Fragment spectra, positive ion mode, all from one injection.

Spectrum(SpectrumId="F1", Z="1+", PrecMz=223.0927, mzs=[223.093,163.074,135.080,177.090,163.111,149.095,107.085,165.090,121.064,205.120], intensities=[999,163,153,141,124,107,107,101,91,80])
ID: Likely formula C10H16O4 ([M+Na]+, ion C10H16NaO4+). Estimated probability 0.87. Observed at 5.1 min.
Peak assignments: m/z 107.085 C8H11+ | m/z 121.064 C8H9O+ | m/z 135.080 C9H11O+ loss of CH5NaO3 | m/z 149.095 C10H13O+ loss of H3NaO3 | m/z 163.074 C10H11O2+ loss of H5NaO2 | m/z 165.090 C10H13O2+ loss of H3NaO2 | m/z 223.093 C10H16NaO4+ precursor
Candidates for C10H16O4 [M+Na]+, with the chance of each: Camphoric acid, CC1(C(=O)O)CCC(C(=O)O)C1(C)C (10%) | other (90%)

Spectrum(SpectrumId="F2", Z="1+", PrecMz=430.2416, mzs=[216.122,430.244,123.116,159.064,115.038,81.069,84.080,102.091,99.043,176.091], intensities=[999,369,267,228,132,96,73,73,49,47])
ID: Tentatively COC(=O)CCC(=O)OCCN1C(C)(C)CC(OC(=O)CCC(=O)OC)CC1(C)C (C21H35NO8, [M+H]+). Estimated probability 0.66. Observed at 5.2 min.
Peak assignments: m/z 81.069 C6H9+ | m/z 84.080 C5H10N+ | m/z 99.043 C5H7O2+ | m/z 102.091 C5H12NO+ | m/z 115.038 C5H7O3+ | m/z 123.116 C9H15+ | m/z 159.064 C7H11O4+ | m/z 176.091 C7H14NO4+ | m/z 216.122 C10H18NO4+ | m/z 430.244 C21H36NO8+ precursor
Candidates for C21H35NO8 [M+H]+, with the chance of each: COC(=O)CCC(=O)OCCN1C(C)(C)CC(OC(=O)CCC(=O)OC)CC1(C)C (66%) | other (34%)

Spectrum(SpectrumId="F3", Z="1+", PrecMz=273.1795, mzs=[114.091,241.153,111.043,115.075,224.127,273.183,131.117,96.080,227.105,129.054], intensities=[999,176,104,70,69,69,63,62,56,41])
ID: Likely formula C13H24N2O4 ([M+H]+, ion C13H25N2O4+). Estimated probability 0.96. Observed at 4.2 min.
Peak assignments: m/z 96.080 C6H10N+ | m/z 111.043 C6H7O2+ | m/z 114.091 C6H12NO+ | m/z 115.075 C6H11O2+ | m/z 129.054 C6H9O3+ | m/z 131.117 C6H15N2O+ | m/z 224.127 C12H18NO3+ loss of CH7NO | m/z 241.153 C12H21N2O3+ loss of CH4O | m/z 273.183 C13H25N2O4+ precursor
Candidates for C13H24N2O4 [M+H]+, with the chance of each: NC(=O)CCCCCNC(=O)CCCCCC(=O)O (in silico) (7%) | COC(=O)CCCCC(=O)NCCCCCC(N)=O (in silico) (5%) | other (88%)

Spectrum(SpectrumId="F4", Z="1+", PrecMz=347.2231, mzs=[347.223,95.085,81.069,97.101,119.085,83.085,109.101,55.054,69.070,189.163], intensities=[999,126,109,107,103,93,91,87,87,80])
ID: By mass alone: 119.085 C9H11+, 109.101 C8H13+, 97.101 C7H13+, 95.085 C7H11+, 83.085 C6H11+, 81.069 C6H9+, 69.070 C5H9+, 55.054 C4H7+. Observed at 6.5 min.

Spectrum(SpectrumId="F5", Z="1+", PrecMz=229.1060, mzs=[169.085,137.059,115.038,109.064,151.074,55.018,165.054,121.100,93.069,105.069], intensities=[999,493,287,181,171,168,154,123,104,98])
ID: Likely formula C11H16O5 ([M+H]+, ion C11H17O5+). Estimated probability 0.89. Observed at 4.6 min.
Peak assignments: m/z 55.018 C3H3O+ | m/z 93.069 C7H9+ | m/z 105.069 C8H9+ | m/z 109.064 C7H9O+ | m/z 115.038 C5H7O3+ | m/z 121.100 C9H13+ | m/z 137.059 C8H9O2+ loss of C3H8O3 | m/z 151.074 C9H11O2+ loss of C2H6O3 | m/z 165.054 C9H9O3+ loss of C2H8O2 | m/z 169.085 C9H13O3+ loss of C2H4O2

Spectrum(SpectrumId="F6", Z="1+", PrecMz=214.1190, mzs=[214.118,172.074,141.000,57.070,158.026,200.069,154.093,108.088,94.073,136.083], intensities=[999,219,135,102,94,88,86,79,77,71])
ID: By mass alone: 57.070 C4H9+. Observed at 8.0 min.

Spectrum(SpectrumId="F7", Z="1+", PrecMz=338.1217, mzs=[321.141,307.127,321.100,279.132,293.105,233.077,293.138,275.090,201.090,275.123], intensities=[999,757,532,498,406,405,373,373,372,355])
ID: Unknown. Observed at 4.3 min.

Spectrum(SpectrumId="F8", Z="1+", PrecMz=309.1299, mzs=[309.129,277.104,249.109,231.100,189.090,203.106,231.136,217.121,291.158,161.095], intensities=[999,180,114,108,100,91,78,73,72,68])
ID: Best ion formula, uncertain: C14H22NaO6+. Another ion of the same compound would help confirm this. Estimated probability 0.89. Observed at 7.5 min.
Peak assignments: m/z 161.095 C11H13O+ | m/z 189.090 C12H13O2+ | m/z 203.106 C13H15O2+ | m/z 217.121 C14H17O2+ loss of H5NaO4 | m/z 231.100 C14H15O3+ loss of H7NaO3 | m/z 231.136 C13H20NaO2+ loss of CH2O4 | m/z 249.109 C12H18NaO4+ loss of C2H4O2 | m/z 277.104 C13H18NaO5+ loss of CH4O | m/z 309.129 C14H22NaO6+ precursor

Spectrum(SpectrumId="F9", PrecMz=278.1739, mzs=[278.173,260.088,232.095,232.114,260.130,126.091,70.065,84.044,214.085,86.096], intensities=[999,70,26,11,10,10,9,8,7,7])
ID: Best ion formula, uncertain: C16H24NO3+. A better scan would help confirm this. Observed at 2.8 min.

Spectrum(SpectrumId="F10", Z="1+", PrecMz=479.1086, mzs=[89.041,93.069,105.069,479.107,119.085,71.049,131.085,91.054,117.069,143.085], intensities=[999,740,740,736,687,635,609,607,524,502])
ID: By mass alone: 143.085 C11H11+, 131.085 C10H11+, 119.085 C9H11+, 117.069 C9H9+, 105.069 C8H9+, 93.069 C7H9+, 91.054 C7H7+, 71.049 C4H7O+. Commonly read as 91.054 (benzyl or tropylium), though other structures fit. Ranked ion formulas (unconfirmed): C25H23N2O4S2+ (96% of fragment height); C19H24N2NaO9S+ (96% of fragment height). Observed at 8.0 min.

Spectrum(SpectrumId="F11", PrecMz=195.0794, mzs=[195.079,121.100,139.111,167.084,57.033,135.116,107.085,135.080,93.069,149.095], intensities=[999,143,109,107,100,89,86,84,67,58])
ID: Best ion formula, uncertain: C14H11O+. Observed at 8.2 min.

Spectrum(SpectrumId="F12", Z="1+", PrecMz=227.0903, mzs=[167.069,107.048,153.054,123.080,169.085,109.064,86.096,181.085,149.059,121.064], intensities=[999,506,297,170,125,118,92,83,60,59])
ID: Likely formula C11H14O5 ([M+H]+, ion C11H15O5+). Estimated probability 0.88. Observed at 4.3 min.
Peak assignments: m/z 107.048 C7H7O+ | m/z 109.064 C7H9O+ | m/z 121.064 C8H9O+ | m/z 123.080 C8H11O+ | m/z 149.059 C9H9O2+ loss of C2H6O3 | m/z 153.054 C8H9O3+ loss of C3H6O2 | m/z 167.069 C9H11O3+ loss of C2H4O2 | m/z 169.085 C9H13O3+ loss of C2H2O2 | m/z 181.085 C10H13O3+ loss of CH2O2

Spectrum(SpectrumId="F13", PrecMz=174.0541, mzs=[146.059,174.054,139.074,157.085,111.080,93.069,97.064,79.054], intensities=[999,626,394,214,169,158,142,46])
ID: Tentatively 2-quinolinecarboxylic acid, O=C(O)c1ccc2ccccc2n1 or a related isomer (C10H7NO2, [M+H]+). Observed at 3.4 min.

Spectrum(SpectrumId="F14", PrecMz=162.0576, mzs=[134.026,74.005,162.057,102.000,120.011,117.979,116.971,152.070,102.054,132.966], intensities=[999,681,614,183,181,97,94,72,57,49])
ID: Losses from the precursor: C2H4 to 134.026, C3H6 to 120.011. Ranked ion formulas (unconfirmed): C6H12NO2S+ (64% of fragment height). Assuming C6H12NO2S+: assigned ions: 134.026 C4H8NO2S+, 120.011 C3H6NO2S+, 102.054 C4H8NO2+, 102.000 C3H4NOS+, 74.005 C2H4NS+. Observed at 2.1 min.

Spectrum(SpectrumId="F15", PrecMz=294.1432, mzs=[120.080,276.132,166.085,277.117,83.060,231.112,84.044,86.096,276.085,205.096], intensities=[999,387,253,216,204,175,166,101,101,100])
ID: Tentatively Gln-Phe, NC(=O)CCC(N)C(=O)NC(Cc1ccccc1)C(=O)O or a related isomer (C14H19N3O4, [M+H]+). Estimated probability 0.51. Observed at 3.1 min.
Peak assignments: m/z 83.060 C4H7N2+ | m/z 84.044 C4H6NO+ | m/z 86.096 C5H12N+ | m/z 120.080 C8H10N+ | m/z 166.085 C9H12NO2+ | m/z 205.096 C11H13N2O2+ loss of C3H7NO2 | m/z 231.112 C13H15N2O2+ loss of CH5NO2 | m/z 277.117 C14H17N2O4+ loss of NH3
Candidates for C14H19N3O4 [M+H]+, with the chance of each: Gln-Phe, NC(=O)CCC(N)C(=O)NC(Cc1ccccc1)C(=O)O (42%) | Phe-Gln, NC(=O)CCC(NC(=O)C(N)Cc1ccccc1)C(=O)O (3%) | other (55%)

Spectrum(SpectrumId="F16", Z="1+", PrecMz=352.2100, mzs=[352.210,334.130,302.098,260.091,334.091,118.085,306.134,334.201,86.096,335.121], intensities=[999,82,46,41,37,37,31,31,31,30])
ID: Best ion formula, uncertain: C19H30NO5+. Another ion of the same compound would help confirm this. Observed at 3.5 min.

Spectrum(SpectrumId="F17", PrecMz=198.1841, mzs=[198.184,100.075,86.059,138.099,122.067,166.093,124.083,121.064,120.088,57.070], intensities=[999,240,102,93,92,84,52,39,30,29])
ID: Best ion formula, uncertain: C12H24NO+. Observed at 6.0 min.

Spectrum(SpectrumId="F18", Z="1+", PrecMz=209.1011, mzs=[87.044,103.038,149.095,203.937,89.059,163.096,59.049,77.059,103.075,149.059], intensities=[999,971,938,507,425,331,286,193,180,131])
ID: Best ion formula, uncertain: C8H17O6+. Estimated probability 0.60. Observed at 2.5 min.
Peak assignments: m/z 59.049 C3H7O+ | m/z 77.059 C3H9O2+ | m/z 87.044 C4H7O2+ | m/z 89.059 C4H9O2+ | m/z 103.038 C4H7O3+ | m/z 103.075 C5H11O2+ | m/z 163.096 C7H15O4+ loss of CH2O2

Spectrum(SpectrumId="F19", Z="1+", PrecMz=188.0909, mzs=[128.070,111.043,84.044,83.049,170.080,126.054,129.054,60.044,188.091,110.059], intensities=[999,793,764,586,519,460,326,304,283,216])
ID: The ion is C8H14NO4+. A better scan would help confirm this. Estimated probability 0.94. Observed at 2.4 min.
Peak assignments: m/z 60.044 C2H6NO+ | m/z 83.049 C5H7O+ | m/z 84.044 C4H6NO+ | m/z 110.059 C6H8NO+ loss of C2H6O3 | m/z 111.043 C6H7O2+ loss of C2H7NO2 | m/z 126.054 C6H8NO2+ loss of C2H6O2 | m/z 128.070 C6H10NO2+ loss of C2H4O2 | m/z 129.054 C6H9O3+ loss of C2H5NO | m/z 170.080 C8H12NO3+ loss of H2O | m/z 188.091 C8H14NO4+ precursor

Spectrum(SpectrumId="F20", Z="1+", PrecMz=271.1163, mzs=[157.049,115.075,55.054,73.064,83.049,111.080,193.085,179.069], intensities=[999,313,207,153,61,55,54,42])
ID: Likely formula C13H18O6 ([M+H]+, ion C13H19O6+). Estimated probability 0.88. Observed at 5.8 min.
Peak assignments: m/z 55.054 C4H7+ | m/z 73.064 C4H9O+ | m/z 83.049 C5H7O+ | m/z 111.080 C7H11O+ | m/z 115.075 C6H11O2+ | m/z 157.049 C7H9O4+ | m/z 179.069 C10H11O3+ loss of C3H8O3 | m/z 193.085 C11H13O3+ loss of C2H6O3

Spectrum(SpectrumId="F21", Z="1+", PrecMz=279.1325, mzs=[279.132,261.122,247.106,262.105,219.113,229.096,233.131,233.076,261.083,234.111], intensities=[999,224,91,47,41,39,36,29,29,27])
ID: Best ion formula, uncertain: C14H19N2O4+. A better scan would help confirm this. Estimated probability 0.80. Observed at 3.5 min.
Peak assignments: m/z 229.096 C13H13N2O2+ loss of CH6O2 | m/z 261.122 C14H17N2O3+ loss of H2O | m/z 279.132 C14H19N2O4+ precursor

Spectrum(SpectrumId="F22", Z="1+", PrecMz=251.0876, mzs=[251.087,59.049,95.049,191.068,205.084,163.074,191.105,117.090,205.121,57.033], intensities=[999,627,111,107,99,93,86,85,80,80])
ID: Best ion formula, uncertain: C11H16NaO5+. Another ion of the same compound would help confirm this. Estimated probability 0.87. Observed at 4.9 min.
Peak assignments: m/z 57.033 C3H5O+ | m/z 59.049 C3H7O+ | m/z 95.049 C6H7O+ | m/z 117.090 C6H13O2+ | m/z 163.074 C10H11O2+ loss of CH5NaO3 | m/z 191.068 C9H12NaO3+ loss of C2H4O2 | m/z 251.087 C11H16NaO5+ precursor

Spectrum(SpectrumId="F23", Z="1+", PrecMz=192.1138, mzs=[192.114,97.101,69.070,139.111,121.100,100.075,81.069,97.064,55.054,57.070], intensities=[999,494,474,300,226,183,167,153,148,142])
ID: By mass alone: 121.100 C9H13+, 97.101 C7H13+, 81.069 C6H9+, 69.070 C5H9+, 57.070 C4H9+, 55.054 C4H7+. Observed at 7.9 min.

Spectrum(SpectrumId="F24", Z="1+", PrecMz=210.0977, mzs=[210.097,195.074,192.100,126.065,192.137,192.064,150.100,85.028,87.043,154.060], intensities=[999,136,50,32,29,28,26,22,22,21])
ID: Likely formula C8H11N5O2 ([M+H]+, ion C8H12N5O2+). Estimated probability 0.81. Observed at 2.5 min.
Peak assignments: m/z 85.028 C4H5O2+ | m/z 87.043 C4H7O2+ | m/z 126.065 C5H8N3O+ loss of C3H4N2O | m/z 154.060 C6H8N3O2+ loss of C2H4N2 | m/z 192.064 C8H8N4O2+• | m/z 195.074 C7H9N5O2+• | m/z 210.097 C8H12N5O2+ precursor
Candidates for C8H11N5O2 [M+H]+, with the chance of each: 8-Aminocaffeine, Cn1c(=O)c2c(nc(N)n2C)n(C)c1=O (4%) | 8-hydroxy-6-imino-1,3,9-trimethylpurin-2-one, Cn1c(=N)c2nc(O)n(C)c2n(C)c1=O (4%) | 2-amino-6-methoxy-7,9-dimethylpurin-8-one, COc1nc(N)nc2c1n(C)c(=O)n2C (4%) | other (88%)

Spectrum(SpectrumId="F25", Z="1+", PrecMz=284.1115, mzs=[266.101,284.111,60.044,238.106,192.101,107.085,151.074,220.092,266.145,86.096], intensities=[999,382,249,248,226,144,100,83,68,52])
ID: Likely formula C13H17NO6 ([M+H]+, ion C13H18NO6+). Estimated probability 0.88. Observed at 3.6 min.
Peak assignments: m/z 60.044 C2H6NO+ | m/z 86.096 C5H12N+ | m/z 107.085 C8H11+ | m/z 151.074 C9H11O2+ | m/z 192.101 C11H14NO2+ loss of C2H4O4 | m/z 266.101 C13H16NO5+ loss of H2O | m/z 284.111 C13H18NO6+ precursor

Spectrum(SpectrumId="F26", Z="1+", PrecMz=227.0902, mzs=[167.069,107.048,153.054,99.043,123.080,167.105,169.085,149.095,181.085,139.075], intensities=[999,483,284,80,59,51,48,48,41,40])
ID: Likely formula C11H14O5 ([M+H]+, ion C11H15O5+). Estimated probability 0.90. Observed at 5.7 min.
Peak assignments: m/z 99.043 C5H7O2+ | m/z 107.048 C7H7O+ | m/z 123.080 C8H11O+ | m/z 139.075 C8H11O2+ loss of C3H4O3 | m/z 149.095 C10H13O+ loss of CH2O4 | m/z 153.054 C8H9O3+ loss of C3H6O2 | m/z 167.069 C9H11O3+ loss of C2H4O2 | m/z 169.085 C9H13O3+ loss of C2H2O2 | m/z 181.085 C10H13O3+ loss of CH2O2

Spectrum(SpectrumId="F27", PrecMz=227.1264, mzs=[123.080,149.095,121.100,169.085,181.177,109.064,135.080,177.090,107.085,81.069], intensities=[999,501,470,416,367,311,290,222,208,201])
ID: Likely formula C12H18O4 ([M+H]+, ion C12H19O4+). Estimated probability 0.81. Observed at 7.5 min.
Peak assignments: m/z 81.069 C6H9+ | m/z 107.085 C8H11+ | m/z 109.064 C7H9O+ | m/z 121.100 C9H13+ | m/z 123.080 C8H11O+ | m/z 135.080 C9H11O+ loss of C3H8O3 | m/z 149.095 C10H13O+ loss of C2H6O3 | m/z 169.085 C9H13O3+ loss of C3H6O | m/z 177.090 C11H13O2+ loss of CH6O2

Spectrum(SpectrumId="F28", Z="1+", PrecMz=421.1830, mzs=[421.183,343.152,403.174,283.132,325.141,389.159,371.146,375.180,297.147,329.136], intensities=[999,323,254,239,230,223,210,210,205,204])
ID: Likely formula C22H28O8 ([M+H]+, ion C22H29O8+). Estimated probability 0.88. Observed at 7.0 min.
Peak assignments: m/z 283.132 C18H19O3+ | m/z 297.147 C19H21O3+ | m/z 325.141 C20H21O4+ loss of C2H8O4 | m/z 329.136 C19H21O5+ loss of C3H8O3 | m/z 343.152 C20H23O5+ loss of C2H6O3 | m/z 371.146 C21H23O6+ loss of CH6O2 | m/z 375.180 C21H27O6+ loss of CH2O2 | m/z 389.159 C21H25O7+ loss of CH4O | m/z 403.174 C22H27O7+ loss of H2O | m/z 421.183 C22H29O8+ precursor

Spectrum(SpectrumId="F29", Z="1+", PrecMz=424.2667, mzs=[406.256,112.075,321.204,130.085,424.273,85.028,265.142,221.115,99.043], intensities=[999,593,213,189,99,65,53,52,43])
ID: Likely formula C23H37NO6 ([M+H]+, ion C23H38NO6+). Estimated probability 0.72. Observed at 7.7 min.
Peak assignments: m/z 85.028 C4H5O2+ | m/z 99.043 C5H7O2+ | m/z 112.075 C6H10NO+ | m/z 130.085 C6H12NO2+ | m/z 265.142 C15H21O4+ | m/z 406.256 C23H36NO5+ loss of H2O | m/z 424.273 C23H38NO6+ precursor

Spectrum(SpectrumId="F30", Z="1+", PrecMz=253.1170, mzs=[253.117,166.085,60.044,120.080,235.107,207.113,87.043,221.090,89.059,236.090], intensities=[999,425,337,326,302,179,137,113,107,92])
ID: Tentatively Ser-phe, NC(CO)C(=O)NC(Cc1ccccc1)C(=O)O or a related isomer (C12H16N2O4, [M+H]+). Estimated probability 0.58. Observed at 3.0 min.
Peak assignments: m/z 60.044 C2H6NO+ | m/z 87.043 C4H7O2+ | m/z 89.059 C4H9O2+ | m/z 120.080 C8H10N+ | m/z 166.085 C9H12NO2+ loss of C3H5NO2 | m/z 207.113 C11H15N2O2+ loss of CH2O2 | m/z 235.107 C12H15N2O3+ loss of H2O | m/z 253.117 C12H17N2O4+ precursor
Candidates for C12H16N2O4 [M+H]+, with the chance of each: Ser-phe, NC(CO)C(=O)NC(Cc1ccccc1)C(=O)O (18%) | other (82%)

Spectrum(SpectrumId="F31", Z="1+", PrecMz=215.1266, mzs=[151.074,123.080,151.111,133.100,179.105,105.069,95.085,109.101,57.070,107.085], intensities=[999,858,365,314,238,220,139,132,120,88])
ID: Likely formula C11H18O4 ([M+H]+, ion C11H19O4+). Estimated probability 0.87. Observed at 5.9 min.
Peak assignments: m/z 57.070 C4H9+ | m/z 95.085 C7H11+ | m/z 105.069 C8H9+ | m/z 107.085 C8H11+ | m/z 109.101 C8H13+ | m/z 123.080 C8H11O+ loss of C3H8O3 | m/z 133.100 C10H13+ loss of CH6O4 | m/z 151.074 C9H11O2+ loss of C2H8O2 | m/z 151.111 C10H15O+ loss of CH2O2 + H2O | m/z 179.105 C11H15O2+ loss of 2 H2O

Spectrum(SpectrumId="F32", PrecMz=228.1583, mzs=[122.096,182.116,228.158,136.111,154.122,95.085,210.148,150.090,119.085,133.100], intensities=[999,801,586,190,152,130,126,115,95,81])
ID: Likely formula C12H21NO3 ([M+H]+, ion C12H22NO3+). Estimated probability 0.82. Observed at 3.4 min.
Peak assignments: m/z 95.085 C7H11+ | m/z 119.085 C9H11+ | m/z 122.096 C8H12N+ | m/z 133.100 C10H13+ loss of C2H9NO3 | m/z 136.111 C9H14N+ loss of C3H8O3 | m/z 150.090 C9H12NO+ loss of C3H10O2 | m/z 154.122 C9H16NO+ loss of C3H6O2 | m/z 182.116 C10H16NO2+ loss of C2H6O | m/z 210.148 C12H20NO2+ loss of H2O | m/z 228.158 C12H22NO3+ precursor

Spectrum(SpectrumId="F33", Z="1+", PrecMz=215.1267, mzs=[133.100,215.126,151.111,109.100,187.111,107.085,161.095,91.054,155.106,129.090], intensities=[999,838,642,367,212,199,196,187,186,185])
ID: Tentatively the lipid FA 11:2;O2 (C11H18O4, [M+H]+). Estimated probability 0.56. Observed at 6.3 min.
Peak assignments: m/z 91.054 C7H7+ | m/z 107.085 C8H11+ | m/z 109.100 C8H13+ | m/z 129.090 C7H13O2+ loss of C4H6O2 | m/z 133.100 C10H13+ loss of CH6O4 | m/z 151.111 C10H15O+ loss of CH2O2 + H2O | m/z 155.106 C9H15O2+ loss of C2H4O2 | m/z 161.095 C11H13O+ loss of 3 H2O | m/z 215.126 C11H19O4+ precursor

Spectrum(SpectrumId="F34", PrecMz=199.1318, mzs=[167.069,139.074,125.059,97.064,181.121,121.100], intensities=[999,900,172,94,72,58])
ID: Likely formula C11H18O3 ([M+H]+, ion C11H19O3+). Estimated probability 0.76. Observed at 6.5 min.
Peak assignments: m/z 97.064 C6H9O+ | m/z 121.100 C9H13+ loss of C2H6O3 | m/z 125.059 C7H9O2+ loss of C4H10O | m/z 139.074 C8H11O2+ loss of C3H8O | m/z 181.121 C11H17O2+ loss of H2O

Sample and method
Source given for the study: environmental samples
Method: laboratory 16
Extract: PPL solid-phase extraction
Material: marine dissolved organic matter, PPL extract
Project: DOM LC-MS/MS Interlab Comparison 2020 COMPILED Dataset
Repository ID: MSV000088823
